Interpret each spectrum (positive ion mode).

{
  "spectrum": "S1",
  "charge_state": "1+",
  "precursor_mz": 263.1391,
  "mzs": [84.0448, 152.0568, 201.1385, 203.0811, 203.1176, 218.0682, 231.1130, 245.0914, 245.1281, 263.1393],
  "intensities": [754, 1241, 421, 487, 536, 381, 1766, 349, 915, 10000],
  "label": ["C4H6NO+", "", "C13H17N2+ (CH2O3 lost)", "C11H11N2O2+ (C3H8O lost)", "C12H15N2O+ (C2H4O2 lost)", "", "C13H15N2O2+ (CH4O lost)", "", "", "C14H19N2O3+ precursor"]
}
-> C14H19N2O3+; most likely C14H18N2O3 as [M+H]+. No structure assigned. Confidence 0.76. Eluted at 2.2 min.
Candidates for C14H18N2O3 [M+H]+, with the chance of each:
  methyl 2-(1-nitrosopiperidin-2-yl)-2-phenylacetate, COC(=O)C(c1ccccc1)C1CCCCN1N=O 0.13
  5-benzyl-3-(3-methoxypropyl)imidazolidine-2,4-dione, COCCCN1C(=O)NC(Cc2ccccc2)C1=O 0.04
  something else 0.83

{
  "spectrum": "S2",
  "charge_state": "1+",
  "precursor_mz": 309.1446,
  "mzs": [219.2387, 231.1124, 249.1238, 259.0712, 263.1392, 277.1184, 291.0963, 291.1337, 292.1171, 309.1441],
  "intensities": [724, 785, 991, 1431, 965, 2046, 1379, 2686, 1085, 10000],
  "label": ["", "", "C13H17N2O3+ (C2H4O2 lost)", "", "C14H19N2O3+ (CH2O2 lost)", "C14H17N2O4+ (CH4O lost)", "", "", "", "C15H21N2O5+ precursor"]
}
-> Composition C15H21N2O5+; not identified further. Confidence 0.99. Eluted at 2.2 min.

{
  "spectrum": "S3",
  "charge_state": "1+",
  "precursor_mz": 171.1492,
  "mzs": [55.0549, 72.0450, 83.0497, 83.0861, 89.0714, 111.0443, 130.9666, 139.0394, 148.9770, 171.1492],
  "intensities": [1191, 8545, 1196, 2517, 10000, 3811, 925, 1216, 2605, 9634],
  "label": ["C4H7+", "C3H6NO+ (C6H13N lost)", "C5H7O+ (C4H12N2 lost)", "C6H11+ (C3H8N2O lost)", "C3H9N2O+ (C6H10 lost)", "", "", "", "", "C9H19N2O+ precursor"]
}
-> Tentatively 3-Cyclohexyl-1,1-dimethylurea, CN(C)C(=O)NC1CCCCC1 (C9H18N2O, [M+H]+). Confidence 0.51. Eluted at 2.2 min.
Candidates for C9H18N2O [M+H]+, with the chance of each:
  3-Cyclohexyl-1,1-dimethylurea, CN(C)C(=O)NC1CCCCC1 0.51
  N,N,4,4,6-pentamethyl-5,6-dihydro-1,3-oxazin-2-amine, CC1CC(C)(C)N=C(N(C)C)O1 0.03
  something else 0.46

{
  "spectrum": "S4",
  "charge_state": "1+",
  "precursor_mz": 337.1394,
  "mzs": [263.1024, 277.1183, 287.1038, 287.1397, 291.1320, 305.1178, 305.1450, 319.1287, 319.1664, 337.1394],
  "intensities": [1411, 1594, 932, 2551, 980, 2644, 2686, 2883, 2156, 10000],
  "label": ["C13H15N2O4+ (C3H6O2 lost)", "C14H17N2O4+ (C2H4O2 lost)", "C15H15N2O4+ (CH6O2 lost)", "", "", "", "", "C16H19N2O5+ (H2O lost)", "", "C16H21N2O6+ precursor"]
}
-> Tentative composition C16H21N2O6+. Confidence 0.61. Eluted at 2.2 min.

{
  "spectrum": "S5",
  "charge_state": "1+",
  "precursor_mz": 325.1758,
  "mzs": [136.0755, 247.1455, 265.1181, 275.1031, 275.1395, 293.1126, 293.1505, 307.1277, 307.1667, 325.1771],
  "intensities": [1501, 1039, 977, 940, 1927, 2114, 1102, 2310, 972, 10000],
  "label": ["C8H10NO+", "C14H19N2O2+ (C2H6O3 lost)", "C13H17N2O4+ (C3H8O lost)", "", "C15H19N2O3+ (CH6O2 lost)", "", "C15H21N2O4+ (CH4O lost)", "", "C16H23N2O4+ (H2O lost)", "C16H25N2O5+ precursor"]
}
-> C16H25N2O5+; most likely C16H24N2O5 as [M+H]+. No structure assigned. A better scan would help confirm this. Confidence 0.74. Eluted at 2.1 min.

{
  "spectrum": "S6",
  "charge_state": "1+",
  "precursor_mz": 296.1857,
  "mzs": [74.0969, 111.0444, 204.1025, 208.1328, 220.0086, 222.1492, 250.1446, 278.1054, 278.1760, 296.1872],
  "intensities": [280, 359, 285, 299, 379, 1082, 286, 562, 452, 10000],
  "label": ["C4H12N+", "C6H7O2+", "", "", "", "C13H20NO2+ (C3H6O2 lost)", "C14H20NO3+ (C2H6O lost)", "", "C16H24NO3+ (H2O lost)", "C16H26NO4+ precursor"]
}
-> C16H26NO4+; most likely C16H25NO4 as [M+H]+. No structure assigned. Confidence 0.76. Eluted at 2.2 min.

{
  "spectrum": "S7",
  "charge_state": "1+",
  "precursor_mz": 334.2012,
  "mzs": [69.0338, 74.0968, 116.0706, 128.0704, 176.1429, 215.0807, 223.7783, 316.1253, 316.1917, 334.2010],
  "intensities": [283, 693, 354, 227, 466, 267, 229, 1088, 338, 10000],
  "label": ["C4H5O+", "C4H12N+", "C5H10NO2+", "C6H10NO2+", "C12H18N+", "", "", "", "C19H26NO3+ (H2O lost)", "C19H28NO4+ precursor"]
}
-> Tentative composition C19H28NO4+. Confidence 0.85. Eluted at 2.2 min.

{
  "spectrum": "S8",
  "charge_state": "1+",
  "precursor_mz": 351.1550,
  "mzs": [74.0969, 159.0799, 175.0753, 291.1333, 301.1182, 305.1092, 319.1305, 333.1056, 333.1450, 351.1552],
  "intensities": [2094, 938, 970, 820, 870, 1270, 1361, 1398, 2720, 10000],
  "label": ["C4H12N+", "C11H11O+", "C11H11O2+", "", "C16H17N2O4+ (CH6O2 lost)", "", "C16H19N2O5+ (CH4O lost)", "", "C17H21N2O5+ (H2O lost)", "C17H23N2O6+ precursor"]
}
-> C17H23N2O6+; most likely C17H22N2O6 as [M+H]+. No structure assigned. Confidence 0.78. Eluted at 2.1 min.

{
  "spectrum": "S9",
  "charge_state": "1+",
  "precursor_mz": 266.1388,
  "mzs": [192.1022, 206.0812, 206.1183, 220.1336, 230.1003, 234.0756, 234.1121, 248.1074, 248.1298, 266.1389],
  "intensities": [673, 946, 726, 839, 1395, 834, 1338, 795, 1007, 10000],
  "label": ["C11H14NO2+ (C3H6O2 lost)", "C11H12NO3+ (C3H8O lost)", "C12H16NO2+ (C2H4O2 lost)", "C13H18NO2+ (CH2O2 lost)", "", "", "", "", "", "C14H20NO4+ precursor"]
}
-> Composition C14H20NO4+; not identified further. Confidence 0.97. Eluted at 2.0 min.

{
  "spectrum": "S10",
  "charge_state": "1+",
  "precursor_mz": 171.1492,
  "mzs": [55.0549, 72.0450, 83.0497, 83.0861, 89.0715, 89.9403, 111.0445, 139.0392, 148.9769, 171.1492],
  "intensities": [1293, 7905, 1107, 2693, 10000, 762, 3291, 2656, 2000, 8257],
  "label": ["C4H7+", "C3H6NO+ (C6H13N lost)", "C5H7O+ (C4H12N2 lost)", "C6H11+ (C3H8N2O lost)", "C3H9N2O+ (C6H10 lost)", "", "", "", "", "C9H19N2O+ precursor"]
}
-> C9H19N2O+; most likely C9H18N2O as [M+H]+. No structure assigned. A better scan would help confirm this. Confidence 0.91. Eluted at 2.1 min.
Candidates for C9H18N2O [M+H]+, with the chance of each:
  3-Cyclohexyl-1,1-dimethylurea, CN(C)C(=O)NC1CCCCC1 0.12
  something else 0.88

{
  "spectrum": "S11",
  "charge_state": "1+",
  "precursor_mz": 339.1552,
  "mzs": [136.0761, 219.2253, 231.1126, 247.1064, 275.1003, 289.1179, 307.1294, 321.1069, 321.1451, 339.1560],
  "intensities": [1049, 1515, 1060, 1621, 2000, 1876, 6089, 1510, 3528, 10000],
  "label": ["C8H10NO+", "", "C13H15N2O2+", "", "", "", "C15H19N2O5+ (CH4O lost)", "", "C16H21N2O5+ (H2O lost)", "C16H23N2O6+ precursor"]
}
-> C16H23N2O6+; most likely C16H22N2O6 as [M+H]+. No structure assigned. Confidence 0.81. Eluted at 2.1 min.

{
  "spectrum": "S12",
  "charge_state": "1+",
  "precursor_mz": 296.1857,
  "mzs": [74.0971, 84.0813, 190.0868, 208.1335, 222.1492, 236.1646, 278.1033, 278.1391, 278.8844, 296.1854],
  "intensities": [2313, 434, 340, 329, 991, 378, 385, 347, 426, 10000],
  "label": ["C4H12N+", "C5H10N+", "", "C12H18NO2+ (C4H8O2 lost)", "C13H20NO2+ (C3H6O2 lost)", "C14H22NO2+ (C2H4O2 lost)", "", "", "", "C16H26NO4+ precursor"]
}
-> C16H26NO4+; most likely C16H25NO4 as [M+H]+. No structure assigned. Confidence 0.79. Eluted at 2.1 min.

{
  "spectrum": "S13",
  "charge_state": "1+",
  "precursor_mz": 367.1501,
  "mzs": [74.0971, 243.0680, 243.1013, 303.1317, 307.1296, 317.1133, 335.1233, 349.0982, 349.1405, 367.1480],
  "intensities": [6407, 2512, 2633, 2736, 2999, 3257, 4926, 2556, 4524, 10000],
  "label": ["C4H12N+", "", "C15H15O3+", "C13H21NO7+•", "C15H19N2O5+ (C2H4O2 lost)", "C16H17N2O5+ (CH6O2 lost)", "", "", "C17H21N2O6+ (H2O lost)", "C17H23N2O7+ precursor"]
}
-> Tentative composition C17H23N2O7+. Confidence 0.87. Eluted at 2.2 min.

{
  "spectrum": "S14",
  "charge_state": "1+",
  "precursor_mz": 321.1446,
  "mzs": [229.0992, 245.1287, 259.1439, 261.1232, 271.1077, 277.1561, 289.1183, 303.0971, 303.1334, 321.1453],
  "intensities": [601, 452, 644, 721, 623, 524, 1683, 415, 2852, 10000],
  "label": ["", "C14H17N2O2+ (C2H4O3 lost)", "C15H19N2O2+ (CH2O3 lost)", "C14H17N2O3+ (C2H4O2 lost)", "C15H15N2O3+ (CH6O2 lost)", "C15H21N2O3+ (CO2 lost)", "C15H17N2O4+ (CH4O lost)", "", "", "C16H21N2O5+ precursor"]
}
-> Composition C16H21N2O5+; not identified further. Confidence 1.00. Eluted at 2.2 min.

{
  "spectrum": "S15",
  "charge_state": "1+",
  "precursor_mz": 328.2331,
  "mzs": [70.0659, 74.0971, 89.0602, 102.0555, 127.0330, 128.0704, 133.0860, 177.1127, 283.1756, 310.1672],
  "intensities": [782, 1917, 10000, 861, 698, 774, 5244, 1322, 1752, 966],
  "label": ["", "", "C4H9O2+", "", "", "", "C6H13O3+", "C8H17O4+", "C12H27O7+ (C2H7N lost)", ""]
}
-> C14H34NO7+; most likely C14H30O7 as [M+NH4]+. No structure assigned. A better scan would help confirm this. Confidence 0.72. Eluted at 2.1 min.

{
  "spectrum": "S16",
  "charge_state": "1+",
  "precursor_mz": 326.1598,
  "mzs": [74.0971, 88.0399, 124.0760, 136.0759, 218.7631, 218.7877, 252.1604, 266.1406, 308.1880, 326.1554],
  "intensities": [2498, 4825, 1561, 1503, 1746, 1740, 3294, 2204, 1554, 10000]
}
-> Neutral losses: C2H2O3 to 252.1604. Formula candidates: C16H24NO6+ 0.89. The first would be C16H23NO6 as [M+H]+. If C16H24NO6+: fragments: 252.1604 C14H22NO3+, 136.0759 C8H10NO+, 124.0760 C7H10NO+, 88.0399 C3H6NO2+, 74.0971 C4H12N+. Eluted at 2.1 min.

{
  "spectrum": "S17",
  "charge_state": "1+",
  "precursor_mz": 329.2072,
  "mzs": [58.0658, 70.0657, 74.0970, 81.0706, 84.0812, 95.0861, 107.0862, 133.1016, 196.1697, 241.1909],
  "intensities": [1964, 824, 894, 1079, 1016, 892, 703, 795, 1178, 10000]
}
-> Fragments with one fitting formula: 133.1016 C10H13+, 107.0862 C8H11+, 95.0861 C7H11+, 84.0812 C5H10N+, 81.0706 C6H9+, 74.0970 C4H12N+, 70.0657 C4H8N+, 58.0658 C3H8N+. Eluted at 2.2 min.

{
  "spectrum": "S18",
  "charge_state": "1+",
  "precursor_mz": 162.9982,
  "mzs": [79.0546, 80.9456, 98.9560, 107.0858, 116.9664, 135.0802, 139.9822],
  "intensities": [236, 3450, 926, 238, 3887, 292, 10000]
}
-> Likely inorganic or metal-containing ion. Confidence 0.80. Eluted at 2.1 min.

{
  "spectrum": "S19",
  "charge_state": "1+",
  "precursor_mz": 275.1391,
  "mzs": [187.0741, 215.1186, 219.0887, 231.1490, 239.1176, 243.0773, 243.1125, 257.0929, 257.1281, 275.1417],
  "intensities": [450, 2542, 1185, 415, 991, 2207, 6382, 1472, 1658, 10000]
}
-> Neutral losses: H2O to 257.1281, CH4O to 243.1125, 2 H2O to 239.1176, C2H4O2 to 215.1186. Eluted at 2.2 min.

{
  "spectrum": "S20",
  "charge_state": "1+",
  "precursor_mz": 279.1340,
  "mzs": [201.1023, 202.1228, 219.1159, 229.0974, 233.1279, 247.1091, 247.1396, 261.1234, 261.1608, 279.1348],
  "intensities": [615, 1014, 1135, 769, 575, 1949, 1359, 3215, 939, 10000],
  "label": ["C12H13N2O+ (C2H6O3 lost)", "C13H16NO+ (CH3NO3 lost)", "", "C13H13N2O2+ (CH6O2 lost)", "", "C13H15N2O3+ (CH4O lost)", "", "C14H17N2O3+ (H2O lost)", "", "C14H19N2O4+ precursor"]
}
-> Tentative composition C14H19N2O4+. May be an in-source fragment. Confidence 0.86. Eluted at 2.2 min.

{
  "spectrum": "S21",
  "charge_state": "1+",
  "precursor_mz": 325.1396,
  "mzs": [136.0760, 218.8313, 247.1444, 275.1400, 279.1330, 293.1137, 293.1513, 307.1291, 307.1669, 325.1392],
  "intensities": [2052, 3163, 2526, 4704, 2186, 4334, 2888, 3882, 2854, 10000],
  "label": ["C8H10NO+", "", "C14H19N2O2+ (CH2O4 lost)", "", "", "C14H17N2O5+ (CH4O lost)", "", "C15H19N2O5+ (H2O lost)", "", "C15H21N2O6+ precursor"]
}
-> C15H21N2O6+; most likely C15H20N2O6 as [M+H]+. No structure assigned. A better scan would help confirm this. Confidence 0.77. Eluted at 2.1 min.

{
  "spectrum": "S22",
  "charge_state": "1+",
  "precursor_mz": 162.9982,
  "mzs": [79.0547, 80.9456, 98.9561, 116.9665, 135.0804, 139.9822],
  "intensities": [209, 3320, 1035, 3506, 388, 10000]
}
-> Likely inorganic or metal-containing ion. Confidence 0.80. Eluted at 2.2 min.

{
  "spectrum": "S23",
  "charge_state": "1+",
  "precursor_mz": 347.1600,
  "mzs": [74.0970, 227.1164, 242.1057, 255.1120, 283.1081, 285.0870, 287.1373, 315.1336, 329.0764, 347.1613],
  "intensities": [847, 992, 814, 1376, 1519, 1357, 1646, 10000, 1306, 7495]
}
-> C18H23N2O5+; most likely C18H22N2O5 as [M+H]+. No structure assigned. Eluted at 2.3 min.

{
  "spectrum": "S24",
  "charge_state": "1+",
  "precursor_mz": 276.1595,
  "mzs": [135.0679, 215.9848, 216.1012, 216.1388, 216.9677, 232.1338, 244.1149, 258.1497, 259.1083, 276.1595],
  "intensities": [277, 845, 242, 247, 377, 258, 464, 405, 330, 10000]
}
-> Tentative composition C16H22NO3+. Eluted at 2.1 min.

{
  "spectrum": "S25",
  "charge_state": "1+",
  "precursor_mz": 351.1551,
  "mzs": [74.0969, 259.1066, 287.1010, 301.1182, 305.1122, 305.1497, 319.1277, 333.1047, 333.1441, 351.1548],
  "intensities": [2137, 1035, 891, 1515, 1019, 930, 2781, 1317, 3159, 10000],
  "label": ["C4H12N+", "C11H17NO6+•", "", "C16H17N2O4+ (CH6O2 lost)", "", "C16H21N2O4+ (CH2O2 lost)", "", "", "", "C17H23N2O6+ precursor"]
}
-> Tentative composition C17H23N2O6+. Confidence 0.59. Eluted at 2.2 min.

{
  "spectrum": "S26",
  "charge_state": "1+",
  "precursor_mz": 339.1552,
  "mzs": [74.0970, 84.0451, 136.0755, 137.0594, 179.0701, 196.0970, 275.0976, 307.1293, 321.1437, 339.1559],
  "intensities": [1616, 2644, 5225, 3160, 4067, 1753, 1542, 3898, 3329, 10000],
  "label": ["C4H12N+", "C4H6NO+", "C8H10NO+", "C8H9O2+", "C10H11O3+", "C10H14NO3+", "", "C15H19N2O5+ (CH4O lost)", "", "C16H23N2O6+ precursor"]
}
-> [M+H]+ of C16H22N2O6; a weak lead is COC(=O)C(N)CCC(=O)NC(Cc1ccc(O)cc1)C(=O)OC or something close to it. Confidence 0.51. Eluted at 2.2 min.
Candidates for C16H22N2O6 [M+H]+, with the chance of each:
  COC(=O)C(N)CCC(=O)NC(Cc1ccc(O)cc1)C(=O)OC 0.26
  something else 0.74

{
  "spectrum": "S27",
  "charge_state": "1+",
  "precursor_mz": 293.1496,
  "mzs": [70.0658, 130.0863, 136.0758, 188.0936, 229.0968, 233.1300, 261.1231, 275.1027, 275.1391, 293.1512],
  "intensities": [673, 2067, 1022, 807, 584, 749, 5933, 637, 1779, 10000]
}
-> Composition C15H21N2O4+; not identified further. Eluted at 2.2 min.

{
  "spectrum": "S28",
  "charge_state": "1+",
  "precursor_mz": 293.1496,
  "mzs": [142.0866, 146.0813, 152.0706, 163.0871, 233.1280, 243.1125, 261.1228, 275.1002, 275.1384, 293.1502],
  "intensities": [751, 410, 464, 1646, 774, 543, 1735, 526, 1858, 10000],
  "label": ["C7H12NO2+", "C6H12NO3+", "C8H10NO2+", "C9H11N2O+", "", "C14H15N2O2+ (CH6O2 lost)", "", "", "", "C15H21N2O4+ precursor"]
}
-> Composition C15H21N2O4+; not identified further. Confidence 0.93. Eluted at 2.3 min.
Candidates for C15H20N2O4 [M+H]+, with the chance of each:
  COC(O)C1(C)C(C#N)=C(N)OC2=C1C(=O)CC(C)(C)C2 0.19
  Epiderstatin, CC1CC(C)C(O)=NC1=CC(=O)CC1CC(=O)N=C(O)C1 0.19
  something else 0.62

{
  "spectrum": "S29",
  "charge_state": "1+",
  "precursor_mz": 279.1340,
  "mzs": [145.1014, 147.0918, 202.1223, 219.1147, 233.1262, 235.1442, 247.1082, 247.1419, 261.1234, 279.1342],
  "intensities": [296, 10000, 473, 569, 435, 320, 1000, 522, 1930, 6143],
  "label": ["", "C9H11N2+", "C13H16NO+ (CH3NO3 lost)", "", "", "", "C13H15N2O3+ (CH4O lost)", "", "C14H17N2O3+ (H2O lost)", "C14H19N2O4+ precursor"]
}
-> [M+H]+ of C14H18N2O4, probably alpha-ribazole, Cc1cc2ncn(C3OC(CO)C(O)C3O)c2cc1C. Likely class: Nucleoside and nucleotide analogues. Confidence 0.79. Eluted at 2.1 min.
Candidates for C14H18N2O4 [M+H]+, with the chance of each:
  alpha-ribazole, Cc1cc2ncn(C3OC(CO)C(O)C3O)c2cc1C 0.79
  something else 0.21

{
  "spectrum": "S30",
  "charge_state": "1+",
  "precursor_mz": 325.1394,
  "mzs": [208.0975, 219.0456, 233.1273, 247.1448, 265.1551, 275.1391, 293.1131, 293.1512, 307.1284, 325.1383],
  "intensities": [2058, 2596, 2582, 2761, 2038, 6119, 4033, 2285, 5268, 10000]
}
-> Neutral losses: CH4O to 293.1131. Eluted at 2.2 min.

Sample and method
Source given for the study: environmental samples
Instrument: Q Exactive HF
Preparation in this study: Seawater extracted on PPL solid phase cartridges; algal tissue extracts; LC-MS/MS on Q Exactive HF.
Material: seawater dissolved organic matter
Setting: kelp forest site 1
Water position: Mid_water
Extract: PPL solid phase extraction
Study: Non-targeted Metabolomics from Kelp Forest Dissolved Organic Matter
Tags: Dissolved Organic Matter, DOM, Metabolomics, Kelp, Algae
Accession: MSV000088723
